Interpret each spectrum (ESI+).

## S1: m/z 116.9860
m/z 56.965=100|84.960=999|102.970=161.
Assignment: Reads as inorganic or metal-containing ion. Eluted at 1629 s.

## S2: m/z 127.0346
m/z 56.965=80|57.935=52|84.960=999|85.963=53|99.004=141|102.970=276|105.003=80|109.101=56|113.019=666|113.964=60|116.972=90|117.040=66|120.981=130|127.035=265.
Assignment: Precursor loses C2H4 to 99.004. Eluted at 1561 s.

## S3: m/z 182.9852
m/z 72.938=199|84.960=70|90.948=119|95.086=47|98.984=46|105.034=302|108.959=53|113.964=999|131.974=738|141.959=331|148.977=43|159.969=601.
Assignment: Reads as inorganic or metal-containing ion. Eluted at 1597 s.

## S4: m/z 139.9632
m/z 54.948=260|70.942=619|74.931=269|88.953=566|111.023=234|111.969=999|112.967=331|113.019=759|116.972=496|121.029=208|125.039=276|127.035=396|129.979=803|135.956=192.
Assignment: Precursor loses CO to 111.969. Eluted at 1621 s.

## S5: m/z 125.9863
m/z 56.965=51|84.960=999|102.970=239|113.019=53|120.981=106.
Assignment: Likely calcium adduct ion: CaC3H4NO2+. Eluted at 1595 s.

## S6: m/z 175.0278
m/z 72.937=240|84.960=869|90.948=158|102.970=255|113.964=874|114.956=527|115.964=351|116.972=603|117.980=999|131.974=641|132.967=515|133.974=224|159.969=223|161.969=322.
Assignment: Reads as inorganic or metal-containing ion. Eluted at 1600 s.

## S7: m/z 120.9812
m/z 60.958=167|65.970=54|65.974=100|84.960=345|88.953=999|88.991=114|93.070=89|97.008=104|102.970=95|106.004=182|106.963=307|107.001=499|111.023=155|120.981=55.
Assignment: Precursor loses 2 H2O to 84.960. Eluted at 1594 s.

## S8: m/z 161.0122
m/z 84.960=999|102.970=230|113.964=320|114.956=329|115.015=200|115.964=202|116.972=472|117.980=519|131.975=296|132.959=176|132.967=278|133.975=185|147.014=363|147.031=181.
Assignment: Reads as inorganic or metal-containing ion. Eluted at 1600 s.

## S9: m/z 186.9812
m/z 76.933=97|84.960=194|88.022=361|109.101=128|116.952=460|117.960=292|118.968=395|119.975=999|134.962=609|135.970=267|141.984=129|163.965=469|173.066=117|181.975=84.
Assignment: Reads as inorganic or metal-containing ion. Eluted at 1590 s.

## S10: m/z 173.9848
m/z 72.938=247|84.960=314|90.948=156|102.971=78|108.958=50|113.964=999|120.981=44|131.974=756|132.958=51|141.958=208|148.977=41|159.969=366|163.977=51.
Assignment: Reads as inorganic or metal-containing ion. Eluted at 1625 s.

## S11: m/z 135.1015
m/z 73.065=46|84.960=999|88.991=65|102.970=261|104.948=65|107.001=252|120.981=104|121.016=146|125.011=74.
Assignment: Ion C6H15O3+, likely [M+H]+ of C6H14O3; structure open. Some main peaks are unassigned, so the spectrum may be mixed. Eluted at 1566 s.

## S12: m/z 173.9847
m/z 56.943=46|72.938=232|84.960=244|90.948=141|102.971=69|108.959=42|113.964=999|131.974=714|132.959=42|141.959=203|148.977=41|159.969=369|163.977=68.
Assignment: Reads as inorganic or metal-containing ion. Eluted at 1595 s.

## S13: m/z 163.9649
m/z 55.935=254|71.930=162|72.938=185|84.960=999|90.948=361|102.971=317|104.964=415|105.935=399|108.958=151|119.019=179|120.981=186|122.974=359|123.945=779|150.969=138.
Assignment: Reads as inorganic or metal-containing ion. Eluted at 1558 s.

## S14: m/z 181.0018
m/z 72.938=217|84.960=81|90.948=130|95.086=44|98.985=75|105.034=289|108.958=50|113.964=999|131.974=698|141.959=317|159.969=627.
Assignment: Reads as inorganic or metal-containing ion. Eluted at 1562 s.

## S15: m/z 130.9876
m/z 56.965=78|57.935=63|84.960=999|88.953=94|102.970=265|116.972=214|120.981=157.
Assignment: Reads as inorganic or metal-containing ion. Eluted at 1574 s.

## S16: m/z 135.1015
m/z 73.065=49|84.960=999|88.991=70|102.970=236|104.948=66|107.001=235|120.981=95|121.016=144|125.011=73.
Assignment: Ion C6H15O3+, likely [M+H]+ of C6H14O3; structure open. Some main peaks are unassigned, so the spectrum may be mixed. Eluted at 1623 s.

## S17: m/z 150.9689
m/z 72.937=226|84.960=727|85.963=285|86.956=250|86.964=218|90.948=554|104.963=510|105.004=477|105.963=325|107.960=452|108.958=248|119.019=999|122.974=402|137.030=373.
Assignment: Precursor loses CO to 122.974, C2H2O to 108.958, CH2O2 to 104.963, C2H4O2 to 90.948. Eluted at 1582 s.

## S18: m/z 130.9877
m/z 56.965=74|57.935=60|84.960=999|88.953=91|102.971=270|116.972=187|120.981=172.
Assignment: Reads as inorganic or metal-containing ion. Eluted at 1608 s.

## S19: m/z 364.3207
m/z 65.017=999|67.055=490 <C5H7+>|81.070=673 <C6H9+>|83.086=249 <C6H11+>|93.070=407 <C7H9+>|95.086=461 <C7H11+>|105.070=252 <C8H9+>|107.086=313 <C8H11+>|109.102=269 <C8H13+>|119.019=410|121.101=693 <C9H13+>|135.117=568 <C10H15+>|341.236=290|359.246=235.
Assignment: Ion formula C23H42NO2+; adduct and structure open. Eluted at 1562 s.

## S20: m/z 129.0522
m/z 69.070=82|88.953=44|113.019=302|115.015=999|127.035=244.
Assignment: Tentative composition C4H10NaO3+. The call may need more than this one scan. Some main peaks are unassigned, so the spectrum may be mixed. Eluted at 1575 s.

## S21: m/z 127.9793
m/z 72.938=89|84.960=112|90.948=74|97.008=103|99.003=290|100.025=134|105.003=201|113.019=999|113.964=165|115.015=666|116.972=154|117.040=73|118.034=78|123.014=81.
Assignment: Not annotated. Eluted at 1630 s.

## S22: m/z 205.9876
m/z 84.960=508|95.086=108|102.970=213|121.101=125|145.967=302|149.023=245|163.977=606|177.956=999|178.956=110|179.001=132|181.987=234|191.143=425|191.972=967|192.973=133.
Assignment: Reads as inorganic or metal-containing ion. Eluted at 1605 s.

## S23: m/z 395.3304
m/z 57.071=309 <C4H9+>|69.070=999 <C5H9+>|81.070=219 <C6H9+>|83.086=422 <C6H11+>|95.086=245 <C7H11+>|97.101=225 <C7H13+>|109.101=192 <C8H13+>|125.132=191 <C9H17+>|199.149=244 <C15H19+ (C13H24O lost)>|211.148=471 <C16H19+ (C12H24O lost)>|293.226=256 <C22H29+ (C6H14O lost)>|311.238=190 <C22H31O+ (C6H12 lost)>|377.319=563|395.331=772 <C28H43O+ precursor>.
Assignment: Ion C28H43O+, likely [M+H]+ of C28H42O; structure open. Class: Steroids and steroid derivatives. Eluted at 1603 s.
Candidates, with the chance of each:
  CC(C)C(C)C=CC(C)C1CC=C2C3=C(CCC21C)C1(C)CCC(O)CC1=CC3 as [M+H]+: 0.22
  Cerevisterol, CC(C)C(C)C=CC(C)C1CCC2C3=CC(O)C4(O)CC(O)CCC4(C)C3CCC21C as [M+H-2H2O]+: 0.14
  something else: 0.64

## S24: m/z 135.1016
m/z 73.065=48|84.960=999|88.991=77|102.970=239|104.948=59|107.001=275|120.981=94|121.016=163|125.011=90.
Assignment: Ion C6H15O3+, likely [M+H]+ of C6H14O3; structure open. Some main peaks are unassigned, so the spectrum may be mixed. Eluted at 1599 s.

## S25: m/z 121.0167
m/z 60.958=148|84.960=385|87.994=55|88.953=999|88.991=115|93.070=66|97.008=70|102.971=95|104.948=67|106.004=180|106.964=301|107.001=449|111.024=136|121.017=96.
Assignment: Precursor loses CH4O to 88.991. Eluted at 1581 s.

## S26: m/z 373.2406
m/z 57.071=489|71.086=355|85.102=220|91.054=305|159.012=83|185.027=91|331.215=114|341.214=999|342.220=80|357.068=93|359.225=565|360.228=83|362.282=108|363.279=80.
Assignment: Precursor loses CH4O to 341.214. By mass alone: 91.054 C7H7+, 85.102 C6H13+, 71.086 C5H11+, 57.071 C4H9+. Commonly read as 91.054 (benzyl or tropylium), though other structures fit. Formula candidates: C20H37O4S+ (score 0.42, explains 61%). Eluted at 1585 s.

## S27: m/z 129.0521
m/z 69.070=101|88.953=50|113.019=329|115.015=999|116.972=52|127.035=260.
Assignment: Tentative composition C4H10NaO3+. The call may need more than this one scan. Some main peaks are unassigned, so the spectrum may be mixed. Eluted at 1624 s.

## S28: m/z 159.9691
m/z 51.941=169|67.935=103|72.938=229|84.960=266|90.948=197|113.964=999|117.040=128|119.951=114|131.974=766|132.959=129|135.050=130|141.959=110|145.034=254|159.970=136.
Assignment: Reads as inorganic or metal-containing ion. Eluted at 1595 s.

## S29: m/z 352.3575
m/z 57.071=236 <C4H9+>|69.070=228 <C5H9+>|71.086=203 <C5H11+>|81.070=231 <C6H9+>|83.086=393 <C6H11+>|95.086=198 <C7H11+>|97.102=374 <C7H13+>|109.101=183 <C8H13+>|111.117=147 <C8H15+>|123.117=130 <C9H15+>|135.117=171 <C10H15+>|317.322=212 <C23H41+ (H2O + NH3 lost)>|335.330=326 <C23H43O+ (NH3 lost)>|352.357=999 <C23H46NO+ precursor>.
Assignment: Ion C23H46NO+, likely [M+H]+ of C23H45NO; structure open. Class: Fatty Acyls. Eluted at 1606 s.

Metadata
Species: Pavona decussata
Mass spectrometer: ThermoTM Q-ExactiveTM mass spectrometer
Preparation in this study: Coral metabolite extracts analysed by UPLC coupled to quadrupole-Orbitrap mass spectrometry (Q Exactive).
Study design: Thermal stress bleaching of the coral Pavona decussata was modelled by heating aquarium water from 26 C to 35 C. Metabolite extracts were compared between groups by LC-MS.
Material: coral
Dataset: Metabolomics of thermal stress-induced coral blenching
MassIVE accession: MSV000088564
